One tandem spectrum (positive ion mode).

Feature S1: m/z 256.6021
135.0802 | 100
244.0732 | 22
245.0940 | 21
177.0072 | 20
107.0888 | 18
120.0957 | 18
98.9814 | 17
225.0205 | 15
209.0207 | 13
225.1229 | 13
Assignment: No confident match or formula. It comes off at 6.5 min.

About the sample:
Organism: Mus musculus
Mass spectrometer: maXis
Preparation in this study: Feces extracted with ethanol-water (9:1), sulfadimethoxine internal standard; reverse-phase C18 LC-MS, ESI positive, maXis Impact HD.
Sample metadata: antibiotics: none; treatment: normal chow diet; method: reverse phase C18, ESI positive, maXis Impact HD; strain: C57Bl/6; genotype: wild type; material: feces; time: 6 months; extract: ethanol-water (9:1)
Study: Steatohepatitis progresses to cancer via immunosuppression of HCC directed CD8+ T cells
